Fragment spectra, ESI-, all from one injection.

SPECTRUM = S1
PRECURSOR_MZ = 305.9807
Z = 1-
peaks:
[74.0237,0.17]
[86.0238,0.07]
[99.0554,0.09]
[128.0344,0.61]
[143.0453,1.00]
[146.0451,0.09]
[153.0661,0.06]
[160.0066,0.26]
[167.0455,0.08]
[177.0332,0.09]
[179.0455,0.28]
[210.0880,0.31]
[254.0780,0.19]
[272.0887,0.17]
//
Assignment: No annotation. The spectrum may be mixed. It comes off at 641 s. Collision energy 30.

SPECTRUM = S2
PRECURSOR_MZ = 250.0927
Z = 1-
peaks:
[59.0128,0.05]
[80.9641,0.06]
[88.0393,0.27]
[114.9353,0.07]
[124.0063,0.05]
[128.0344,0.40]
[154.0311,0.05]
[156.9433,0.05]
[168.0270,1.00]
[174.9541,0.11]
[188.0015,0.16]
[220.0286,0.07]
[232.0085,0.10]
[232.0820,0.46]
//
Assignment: Unknown. The spectrum may be mixed. It comes off at 649 s. Collision energy 30.

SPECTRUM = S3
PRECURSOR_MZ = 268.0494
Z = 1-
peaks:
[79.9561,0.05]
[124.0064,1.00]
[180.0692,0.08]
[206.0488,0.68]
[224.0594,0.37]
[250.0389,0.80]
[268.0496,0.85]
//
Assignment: [M-H]- of C8H15NO7S, probably O=C(O)CCCC(NCCS(=O)(=O)O)C(=O)O. Likely class: Carboxylic acids and derivatives. It comes off at 652 s. Collision energy 30.
Annotated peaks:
  124.0064 C2H6NO3S- taurine
  180.0692 C6H14NO3S- (C2O4 lost)
  206.0488 C7H12NO4S- (CH2O3 lost)
  224.0594 C7H14NO5S- (CO2 lost)
  268.0496 precursor
Structure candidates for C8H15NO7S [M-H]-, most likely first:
  84% O=C(O)CCCC(NCCS(=O)(=O)O)C(=O)O
  16% not listed

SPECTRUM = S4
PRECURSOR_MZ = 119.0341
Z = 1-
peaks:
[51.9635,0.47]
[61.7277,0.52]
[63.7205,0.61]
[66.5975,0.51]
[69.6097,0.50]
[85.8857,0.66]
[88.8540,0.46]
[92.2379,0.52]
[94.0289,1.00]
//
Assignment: Composition C4H7O4-; not identified further. A better scan would help confirm this. Some main peaks are unassigned, so the spectrum may be mixed. It comes off at 656 s. Collision energy 30.

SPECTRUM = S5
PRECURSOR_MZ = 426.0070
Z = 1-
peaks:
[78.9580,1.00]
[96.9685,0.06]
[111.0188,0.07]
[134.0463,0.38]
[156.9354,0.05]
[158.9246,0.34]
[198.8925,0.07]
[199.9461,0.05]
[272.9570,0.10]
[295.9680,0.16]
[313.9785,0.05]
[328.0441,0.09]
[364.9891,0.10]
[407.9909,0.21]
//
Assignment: Likely inorganic or metal-containing ion. It comes off at 670 s. Collision energy 30.

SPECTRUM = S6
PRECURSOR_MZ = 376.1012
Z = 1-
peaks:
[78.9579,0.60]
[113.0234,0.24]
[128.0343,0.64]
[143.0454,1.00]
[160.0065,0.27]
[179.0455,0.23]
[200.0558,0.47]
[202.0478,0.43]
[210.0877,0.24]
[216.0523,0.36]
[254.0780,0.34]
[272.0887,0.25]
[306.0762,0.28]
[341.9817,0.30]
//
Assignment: Unassigned. The spectrum may be mixed. It comes off at 674 s. Collision energy 30.

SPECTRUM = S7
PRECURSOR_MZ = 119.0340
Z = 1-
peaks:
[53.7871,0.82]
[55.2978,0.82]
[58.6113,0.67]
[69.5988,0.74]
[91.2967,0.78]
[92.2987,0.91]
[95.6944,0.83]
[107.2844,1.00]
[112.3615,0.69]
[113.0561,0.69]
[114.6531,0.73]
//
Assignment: Best ion formula, uncertain: C4H7O4-. Another ion of the same compound would help confirm this. Some main peaks are unassigned, so the spectrum may be mixed. It comes off at 681 s. Collision energy 30.

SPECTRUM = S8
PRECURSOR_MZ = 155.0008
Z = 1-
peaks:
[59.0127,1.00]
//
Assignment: Formula candidates: C3H7O5S-, score 0.74. If right, neutral C3H8O5S, [M-H]-. It comes off at 694 s. Collision energy 30.

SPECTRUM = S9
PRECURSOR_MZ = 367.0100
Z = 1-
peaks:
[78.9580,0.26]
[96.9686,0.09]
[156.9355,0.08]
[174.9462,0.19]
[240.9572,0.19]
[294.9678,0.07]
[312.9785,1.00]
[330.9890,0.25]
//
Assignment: Likely inorganic or metal-containing ion. It comes off at 695 s. Collision energy 30.

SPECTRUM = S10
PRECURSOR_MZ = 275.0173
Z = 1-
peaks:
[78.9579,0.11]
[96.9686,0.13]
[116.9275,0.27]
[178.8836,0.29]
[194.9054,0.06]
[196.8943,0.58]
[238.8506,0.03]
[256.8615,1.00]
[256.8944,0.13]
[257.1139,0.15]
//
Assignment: Composition C6H12O10P-; not identified further. Some main peaks are unassigned, so the spectrum may be mixed. The spectrum may be mixed. It comes off at 703 s. Collision energy 30.

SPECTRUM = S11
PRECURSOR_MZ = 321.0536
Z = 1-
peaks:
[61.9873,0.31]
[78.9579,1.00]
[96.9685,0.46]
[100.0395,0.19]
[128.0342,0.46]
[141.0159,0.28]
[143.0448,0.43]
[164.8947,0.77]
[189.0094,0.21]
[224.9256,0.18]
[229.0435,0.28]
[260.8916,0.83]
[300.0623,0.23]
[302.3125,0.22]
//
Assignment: Losses from the precursor: C5H8O4 to 189.0094. It comes off at 704 s. Collision energy 30.

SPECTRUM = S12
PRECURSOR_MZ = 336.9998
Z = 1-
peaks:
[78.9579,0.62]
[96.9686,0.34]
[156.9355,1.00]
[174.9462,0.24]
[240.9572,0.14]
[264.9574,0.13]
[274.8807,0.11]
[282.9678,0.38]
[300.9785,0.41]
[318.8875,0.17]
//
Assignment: Likely inorganic or metal-containing ion. It comes off at 706 s. Collision energy 30.

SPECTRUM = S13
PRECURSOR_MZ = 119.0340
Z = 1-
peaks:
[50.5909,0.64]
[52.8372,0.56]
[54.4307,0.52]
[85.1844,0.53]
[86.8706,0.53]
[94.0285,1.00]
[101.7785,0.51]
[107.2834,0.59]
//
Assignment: Best ion formula, uncertain: C4H7O4-. Another ion of the same compound would help confirm this. Some main peaks are unassigned, so the spectrum may be mixed. It comes off at 712 s. Collision energy 30.

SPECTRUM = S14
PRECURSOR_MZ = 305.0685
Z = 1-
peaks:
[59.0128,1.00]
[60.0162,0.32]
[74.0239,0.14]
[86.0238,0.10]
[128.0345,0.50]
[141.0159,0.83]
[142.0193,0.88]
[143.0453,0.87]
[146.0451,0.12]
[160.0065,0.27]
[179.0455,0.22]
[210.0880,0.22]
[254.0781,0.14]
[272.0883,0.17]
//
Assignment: No confident match or formula. The spectrum may be mixed. It comes off at 724 s. Collision energy 30.

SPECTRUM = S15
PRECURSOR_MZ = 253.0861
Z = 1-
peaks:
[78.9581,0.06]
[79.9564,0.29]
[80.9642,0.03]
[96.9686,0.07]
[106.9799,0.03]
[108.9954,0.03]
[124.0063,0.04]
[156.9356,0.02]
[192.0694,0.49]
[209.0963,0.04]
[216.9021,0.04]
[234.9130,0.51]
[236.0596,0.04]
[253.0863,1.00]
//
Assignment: Likely formula C8H18N2O5S ([M-H]-, ion C8H17N2O5S-). Likely class: Carboxylic acids and derivatives. It comes off at 750 s. Collision energy 30.
Annotated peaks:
  80.9642 HO3S-
  106.9799 C2H3O3S-
  108.9954 C2H5O3S-
  124.0063 C2H6NO3S-
  192.0694 C7H14NO3S- (CH3NO2 lost)
  253.0863 precursor
Structure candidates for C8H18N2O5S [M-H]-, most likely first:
  20% NC(CCCCNCCS(=O)(=O)O)C(=O)O (in silico)
  3% NCCCCC(NCCS(=O)(=O)O)C(=O)O (in silico)
  77% not listed

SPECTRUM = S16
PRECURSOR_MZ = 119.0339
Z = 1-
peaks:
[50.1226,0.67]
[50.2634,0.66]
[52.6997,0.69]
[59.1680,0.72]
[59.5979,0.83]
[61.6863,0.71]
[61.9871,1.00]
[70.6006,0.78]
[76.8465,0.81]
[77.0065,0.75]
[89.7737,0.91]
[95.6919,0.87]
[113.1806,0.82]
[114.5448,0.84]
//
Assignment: Best ion formula, uncertain: C4H7O4-. Another ion of the same compound would help confirm this. Some main peaks are unassigned, so the spectrum may be mixed. It comes off at 784 s. Collision energy 30.

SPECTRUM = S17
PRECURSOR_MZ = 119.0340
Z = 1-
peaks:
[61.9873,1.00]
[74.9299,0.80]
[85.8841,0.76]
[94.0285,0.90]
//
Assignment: Best ion formula, uncertain: C4H7O4-. Another ion of the same compound would help confirm this. Some main peaks are unassigned, so the spectrum may be mixed. It comes off at 802 s. Collision energy 30.

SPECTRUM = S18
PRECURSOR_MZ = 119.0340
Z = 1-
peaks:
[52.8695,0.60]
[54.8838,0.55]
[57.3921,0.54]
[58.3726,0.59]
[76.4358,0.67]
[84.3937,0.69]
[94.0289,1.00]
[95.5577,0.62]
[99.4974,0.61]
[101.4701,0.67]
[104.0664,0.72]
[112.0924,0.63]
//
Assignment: Best ion formula, uncertain: C4H7O4-. Another ion of the same compound would help confirm this. Some main peaks are unassigned, so the spectrum may be mixed. It comes off at 812 s. Collision energy 30.

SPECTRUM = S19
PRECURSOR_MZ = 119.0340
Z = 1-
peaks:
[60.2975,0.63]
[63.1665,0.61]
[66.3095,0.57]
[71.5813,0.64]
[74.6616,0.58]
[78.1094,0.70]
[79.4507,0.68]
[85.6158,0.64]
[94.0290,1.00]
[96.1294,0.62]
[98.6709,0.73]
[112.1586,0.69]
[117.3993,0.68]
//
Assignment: Best ion formula, uncertain: C4H7O4-. Another ion of the same compound would help confirm this. Some main peaks are unassigned, so the spectrum may be mixed. It comes off at 858 s. Collision energy 30.

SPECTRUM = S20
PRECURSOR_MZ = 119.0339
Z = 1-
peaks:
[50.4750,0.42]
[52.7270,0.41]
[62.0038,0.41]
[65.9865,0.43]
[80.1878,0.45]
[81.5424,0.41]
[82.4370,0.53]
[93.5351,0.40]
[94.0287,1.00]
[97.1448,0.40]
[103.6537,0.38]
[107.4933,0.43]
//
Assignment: Best ion formula, uncertain: C4H7O4-. Another ion of the same compound would help confirm this. Some main peaks are unassigned, so the spectrum may be mixed. It comes off at 861 s. Collision energy 30.

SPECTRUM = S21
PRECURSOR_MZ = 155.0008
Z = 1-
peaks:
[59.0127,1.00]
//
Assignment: Best ion formula, uncertain: C3H7O5S-. Another ion of the same compound would help confirm this. It comes off at 880 s. Collision energy 30.
Annotated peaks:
  59.0127 C2H3O2- (CH4O3S lost)

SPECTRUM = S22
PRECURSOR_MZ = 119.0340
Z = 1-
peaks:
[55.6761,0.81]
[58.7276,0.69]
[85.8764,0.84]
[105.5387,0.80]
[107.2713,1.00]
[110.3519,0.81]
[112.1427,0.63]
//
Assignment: Best ion formula, uncertain: C4H7O4-. Another ion of the same compound would help confirm this. Some main peaks are unassigned, so the spectrum may be mixed. It comes off at 901 s. Collision energy 30.

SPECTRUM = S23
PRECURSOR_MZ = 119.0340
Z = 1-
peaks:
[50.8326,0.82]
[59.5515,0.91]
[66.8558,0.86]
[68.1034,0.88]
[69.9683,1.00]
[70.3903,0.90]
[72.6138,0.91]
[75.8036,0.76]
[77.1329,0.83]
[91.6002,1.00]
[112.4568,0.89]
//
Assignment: Best ion formula, uncertain: C4H7O4-. Another ion of the same compound would help confirm this. Some main peaks are unassigned, so the spectrum may be mixed. It comes off at 908 s. Collision energy 30.

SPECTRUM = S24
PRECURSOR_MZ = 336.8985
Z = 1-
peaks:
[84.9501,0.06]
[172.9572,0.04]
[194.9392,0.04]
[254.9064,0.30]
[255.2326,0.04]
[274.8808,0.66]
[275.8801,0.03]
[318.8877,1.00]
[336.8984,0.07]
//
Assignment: Likely inorganic or metal-containing ion. It comes off at 946 s. Collision energy 30.

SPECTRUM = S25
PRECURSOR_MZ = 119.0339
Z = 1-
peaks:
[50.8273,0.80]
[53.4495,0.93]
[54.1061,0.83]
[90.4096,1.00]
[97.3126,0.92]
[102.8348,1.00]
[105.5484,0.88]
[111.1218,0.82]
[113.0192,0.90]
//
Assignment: Best ion formula, uncertain: C4H7O4-. Another ion of the same compound would help confirm this. Some main peaks are unassigned, so the spectrum may be mixed. It comes off at 946 s. Collision energy 30.

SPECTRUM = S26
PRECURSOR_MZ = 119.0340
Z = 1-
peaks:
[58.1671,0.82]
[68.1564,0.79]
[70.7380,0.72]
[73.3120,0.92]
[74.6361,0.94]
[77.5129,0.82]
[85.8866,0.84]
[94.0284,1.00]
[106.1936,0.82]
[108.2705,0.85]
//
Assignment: Best ion formula, uncertain: C4H7O4-. Another ion of the same compound would help confirm this. Some main peaks are unassigned, so the spectrum may be mixed. It comes off at 949 s. Collision energy 30.

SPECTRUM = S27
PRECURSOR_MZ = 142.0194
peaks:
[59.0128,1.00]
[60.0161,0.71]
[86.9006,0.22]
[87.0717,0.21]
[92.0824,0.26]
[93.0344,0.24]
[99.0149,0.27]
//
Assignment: Unassigned. It comes off at 974 s. Collision energy 30.

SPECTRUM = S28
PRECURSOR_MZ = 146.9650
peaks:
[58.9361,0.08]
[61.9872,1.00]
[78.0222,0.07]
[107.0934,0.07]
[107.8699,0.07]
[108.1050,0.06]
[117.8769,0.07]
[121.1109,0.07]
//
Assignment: Likely inorganic or metal-containing ion. It comes off at 1014 s. Collision energy 30.

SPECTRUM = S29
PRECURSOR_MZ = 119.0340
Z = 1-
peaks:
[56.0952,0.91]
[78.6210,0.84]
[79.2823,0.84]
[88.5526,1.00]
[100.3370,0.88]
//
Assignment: Best ion formula, uncertain: C4H7O4-. Another ion of the same compound would help confirm this. Some main peaks are unassigned, so the spectrum may be mixed. It comes off at 1017 s. Collision energy 30.

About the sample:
Species: Mus musculus
MS platform: Thermo Q Exactive HF-X Orbitrap
Genotype: wild type
Method: HILIC negative mode
Extract: acetonitrile/methanol/water 4/4/2
Treatment: fed (control)
Material: Liver
This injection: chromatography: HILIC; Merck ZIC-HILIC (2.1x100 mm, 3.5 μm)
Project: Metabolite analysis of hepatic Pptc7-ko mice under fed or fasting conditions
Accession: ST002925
